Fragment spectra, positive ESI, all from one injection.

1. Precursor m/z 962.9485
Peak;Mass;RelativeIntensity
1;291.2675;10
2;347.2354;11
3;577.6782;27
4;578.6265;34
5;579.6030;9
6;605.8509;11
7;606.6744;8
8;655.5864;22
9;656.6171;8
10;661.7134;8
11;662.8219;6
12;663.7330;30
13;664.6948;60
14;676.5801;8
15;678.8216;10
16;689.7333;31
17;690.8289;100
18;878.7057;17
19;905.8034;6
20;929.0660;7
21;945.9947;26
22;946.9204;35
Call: Ion formula probably C62H124NO5+. A better scan would help confirm this. RT 75.0 min.

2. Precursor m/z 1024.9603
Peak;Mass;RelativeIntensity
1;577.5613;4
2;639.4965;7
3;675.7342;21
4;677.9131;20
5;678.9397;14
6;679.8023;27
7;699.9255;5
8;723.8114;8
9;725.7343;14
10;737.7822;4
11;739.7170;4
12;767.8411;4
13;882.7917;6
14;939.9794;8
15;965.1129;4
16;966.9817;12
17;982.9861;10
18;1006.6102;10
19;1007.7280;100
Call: Ion formula probably C67H126NO5+. A better scan would help confirm this. RT 74.4 min.

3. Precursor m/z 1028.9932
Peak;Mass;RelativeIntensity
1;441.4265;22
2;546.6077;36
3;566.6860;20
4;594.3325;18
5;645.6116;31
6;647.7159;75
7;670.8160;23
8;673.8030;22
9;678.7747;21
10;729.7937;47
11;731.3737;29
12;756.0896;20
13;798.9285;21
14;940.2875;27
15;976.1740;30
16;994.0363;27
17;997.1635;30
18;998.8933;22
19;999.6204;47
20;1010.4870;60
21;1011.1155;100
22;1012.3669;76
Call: Ion formula probably C67H130NO5+. A better scan would help confirm this. RT 75.0 min.

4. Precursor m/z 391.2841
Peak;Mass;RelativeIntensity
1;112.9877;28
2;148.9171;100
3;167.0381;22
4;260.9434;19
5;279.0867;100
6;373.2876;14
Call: Ion formula probably C24H39O4+. A better scan would help confirm this. Much of the strong signal is not assigned to this ion. RT 74.4 min.

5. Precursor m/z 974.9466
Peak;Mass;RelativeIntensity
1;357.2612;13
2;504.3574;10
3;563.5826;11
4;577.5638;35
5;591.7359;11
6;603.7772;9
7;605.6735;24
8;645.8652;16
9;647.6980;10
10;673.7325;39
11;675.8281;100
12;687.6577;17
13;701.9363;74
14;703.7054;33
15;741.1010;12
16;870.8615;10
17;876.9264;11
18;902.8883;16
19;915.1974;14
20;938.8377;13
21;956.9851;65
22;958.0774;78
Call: Ion formula probably C63H124NO5+. RT 74.4 min.

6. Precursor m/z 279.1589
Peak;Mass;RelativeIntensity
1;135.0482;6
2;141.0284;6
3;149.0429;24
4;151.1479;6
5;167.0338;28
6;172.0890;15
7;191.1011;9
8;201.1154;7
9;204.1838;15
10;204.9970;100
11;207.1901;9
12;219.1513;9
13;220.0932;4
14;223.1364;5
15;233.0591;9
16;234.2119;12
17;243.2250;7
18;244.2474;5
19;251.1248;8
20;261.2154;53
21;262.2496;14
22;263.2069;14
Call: Ion formula probably C16H23O4+. Much of the strong signal is not assigned to this ion. RT 75.2 min.

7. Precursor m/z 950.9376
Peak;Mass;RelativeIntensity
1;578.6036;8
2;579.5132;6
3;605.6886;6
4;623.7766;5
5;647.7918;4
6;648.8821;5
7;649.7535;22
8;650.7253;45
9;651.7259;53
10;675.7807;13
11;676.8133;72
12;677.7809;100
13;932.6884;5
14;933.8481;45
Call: Ion formula probably C61H122NO5+. What was isolated is the M+2 isotope of that ion. RT 74.6 min.

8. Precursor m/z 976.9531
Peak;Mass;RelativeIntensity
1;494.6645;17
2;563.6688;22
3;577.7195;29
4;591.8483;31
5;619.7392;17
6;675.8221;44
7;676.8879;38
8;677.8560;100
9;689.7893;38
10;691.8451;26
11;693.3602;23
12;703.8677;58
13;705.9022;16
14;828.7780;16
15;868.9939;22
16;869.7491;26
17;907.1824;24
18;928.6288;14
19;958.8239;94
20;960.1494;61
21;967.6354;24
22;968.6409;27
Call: Ion formula probably C63H124NO5+. What was isolated is the M+2 isotope of that ion. RT 74.6 min.

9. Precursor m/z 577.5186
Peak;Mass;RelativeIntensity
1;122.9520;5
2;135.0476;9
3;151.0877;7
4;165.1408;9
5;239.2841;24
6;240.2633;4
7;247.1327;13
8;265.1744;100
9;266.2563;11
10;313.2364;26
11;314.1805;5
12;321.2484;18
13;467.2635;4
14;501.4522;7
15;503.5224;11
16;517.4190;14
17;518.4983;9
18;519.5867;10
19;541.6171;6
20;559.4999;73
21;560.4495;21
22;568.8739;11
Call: Ion formula C37H69O4+; adduct and structure open. A better scan would help confirm this. RT 74.8 min.

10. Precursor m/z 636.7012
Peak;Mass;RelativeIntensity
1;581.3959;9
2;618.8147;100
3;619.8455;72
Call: Ion formula probably C43H90NO+. RT 74.7 min.

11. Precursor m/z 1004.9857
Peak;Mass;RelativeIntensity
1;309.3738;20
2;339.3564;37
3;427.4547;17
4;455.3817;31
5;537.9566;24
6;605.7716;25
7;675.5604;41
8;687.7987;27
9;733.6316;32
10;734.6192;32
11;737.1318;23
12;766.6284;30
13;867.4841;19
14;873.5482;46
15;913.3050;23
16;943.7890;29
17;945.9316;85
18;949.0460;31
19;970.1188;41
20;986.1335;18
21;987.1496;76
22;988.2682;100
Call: Ion formula probably C65H128NO5+. What was isolated is the M+2 isotope of that ion. RT 75.2 min.

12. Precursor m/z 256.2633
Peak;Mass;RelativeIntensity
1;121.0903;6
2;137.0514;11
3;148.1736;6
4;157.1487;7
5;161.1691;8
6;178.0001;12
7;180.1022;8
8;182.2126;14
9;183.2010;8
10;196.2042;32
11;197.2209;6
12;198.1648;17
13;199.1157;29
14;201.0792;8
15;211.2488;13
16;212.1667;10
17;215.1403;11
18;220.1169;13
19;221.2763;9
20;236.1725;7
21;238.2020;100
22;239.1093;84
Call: Ion formula probably C16H34NO+. RT 74.9 min.

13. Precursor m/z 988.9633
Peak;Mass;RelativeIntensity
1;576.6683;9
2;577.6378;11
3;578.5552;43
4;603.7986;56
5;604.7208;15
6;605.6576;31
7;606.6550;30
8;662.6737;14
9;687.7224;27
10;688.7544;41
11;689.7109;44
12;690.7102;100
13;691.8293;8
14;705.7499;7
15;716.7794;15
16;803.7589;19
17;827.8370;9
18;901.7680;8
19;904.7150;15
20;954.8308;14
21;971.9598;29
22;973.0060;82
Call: Ion formula probably C64H126NO5+. RT 74.9 min.

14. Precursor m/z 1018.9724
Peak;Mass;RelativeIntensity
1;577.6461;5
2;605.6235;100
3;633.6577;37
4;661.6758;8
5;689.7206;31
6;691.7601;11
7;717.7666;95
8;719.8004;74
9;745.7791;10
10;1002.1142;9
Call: Ion formula probably C65H128NO6+. RT 74.8 min.
Peak assignments: 745.7791 = C51H101O2+; 719.8004 = C50H103O+; 689.7206 = C47H93O2+; 633.6577 = C43H85O2+; 605.6235 = C41H81O2+

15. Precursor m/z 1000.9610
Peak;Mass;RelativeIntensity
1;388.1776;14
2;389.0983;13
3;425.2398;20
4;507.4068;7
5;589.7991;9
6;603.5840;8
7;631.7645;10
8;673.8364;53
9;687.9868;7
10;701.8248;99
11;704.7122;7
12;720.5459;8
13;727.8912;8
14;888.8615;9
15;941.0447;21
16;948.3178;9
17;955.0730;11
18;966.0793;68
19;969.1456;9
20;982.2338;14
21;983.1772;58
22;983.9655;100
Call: Ion formula probably C65H126NO5+. RT 74.5 min.

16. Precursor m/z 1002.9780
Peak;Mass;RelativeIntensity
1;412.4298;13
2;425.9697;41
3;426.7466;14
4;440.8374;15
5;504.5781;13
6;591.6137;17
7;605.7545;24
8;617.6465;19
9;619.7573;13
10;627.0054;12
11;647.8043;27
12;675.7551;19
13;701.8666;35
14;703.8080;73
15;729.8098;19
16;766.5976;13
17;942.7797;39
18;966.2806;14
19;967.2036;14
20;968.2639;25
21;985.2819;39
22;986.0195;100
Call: Ion formula probably C65H128NO5+. A better scan would help confirm this. RT 75.0 min.

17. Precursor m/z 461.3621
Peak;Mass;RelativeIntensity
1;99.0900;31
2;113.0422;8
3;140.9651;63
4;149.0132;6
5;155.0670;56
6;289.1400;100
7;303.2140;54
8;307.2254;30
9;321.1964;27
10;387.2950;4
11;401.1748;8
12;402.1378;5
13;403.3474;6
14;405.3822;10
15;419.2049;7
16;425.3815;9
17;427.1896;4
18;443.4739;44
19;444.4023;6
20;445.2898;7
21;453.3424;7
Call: Ion formula probably C29H49O4+. A better scan would help confirm this. Much of the strong signal is not assigned to this ion. RT 75.2 min.

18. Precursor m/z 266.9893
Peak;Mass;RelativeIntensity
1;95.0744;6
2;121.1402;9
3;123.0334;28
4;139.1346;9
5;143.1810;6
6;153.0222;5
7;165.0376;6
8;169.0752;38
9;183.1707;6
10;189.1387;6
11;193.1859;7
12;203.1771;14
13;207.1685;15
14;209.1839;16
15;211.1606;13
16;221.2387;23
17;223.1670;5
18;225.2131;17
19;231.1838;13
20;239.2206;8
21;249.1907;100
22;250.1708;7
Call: Likely inorganic or metal-containing ion. A better scan would help confirm this. Confidence 0.78. RT 74.9 min.

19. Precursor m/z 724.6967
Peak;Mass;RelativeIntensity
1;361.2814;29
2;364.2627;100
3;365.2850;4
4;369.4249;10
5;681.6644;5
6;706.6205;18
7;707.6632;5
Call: Ion formula probably C49H90NO2+. RT 74.8 min.

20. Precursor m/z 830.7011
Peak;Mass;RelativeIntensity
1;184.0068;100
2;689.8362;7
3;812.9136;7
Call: Ion formula probably C48H97NO7P+. A better scan would help confirm this. RT 75.1 min.

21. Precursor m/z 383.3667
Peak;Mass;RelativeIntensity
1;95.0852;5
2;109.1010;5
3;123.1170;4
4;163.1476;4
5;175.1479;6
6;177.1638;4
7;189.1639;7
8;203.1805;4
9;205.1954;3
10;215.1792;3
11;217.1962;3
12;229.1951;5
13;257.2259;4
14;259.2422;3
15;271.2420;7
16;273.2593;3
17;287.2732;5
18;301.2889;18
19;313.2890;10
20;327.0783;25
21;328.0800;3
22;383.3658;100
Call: Ion formula C28H47+; adduct and structure open. Confidence 0.95. RT 74.7 min.
Peak assignments: 383.3658 = precursor; 313.2890 = C23H37+; 301.2889 = C22H37+; 287.2732 = C21H35+; 271.2420 = C20H31+; 259.2422 = C19H31+; 257.2259 = C19H29+; 229.1951 = C17H25+; 217.1962 = C16H25+; 215.1792 = C16H23+; 205.1954 = C15H25+; 203.1805 = C15H23+; 189.1639 = C14H21+; 177.1638 = C13H21+; 175.1479 = C13H19+; 163.1476 = C12H19+; 123.1170 = C9H15+; 109.1010 = C8H13+; 95.0852 = C7H11+

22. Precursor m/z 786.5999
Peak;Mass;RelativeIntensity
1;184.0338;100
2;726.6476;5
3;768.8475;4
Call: Ion formula probably C44H85NO8P+. RT 75.1 min.

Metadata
Sample origin: Homo sapiens
MS platform: LTQ Orbitrap Velos
Study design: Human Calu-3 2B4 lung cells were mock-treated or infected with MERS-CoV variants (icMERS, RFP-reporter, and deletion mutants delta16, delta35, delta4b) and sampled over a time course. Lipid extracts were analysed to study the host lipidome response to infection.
Method: lipidomics, positive mode
Time: 12 hours
Material: Calu-3 2B4 cells
Treatment: icMERS-CoV infection
Project: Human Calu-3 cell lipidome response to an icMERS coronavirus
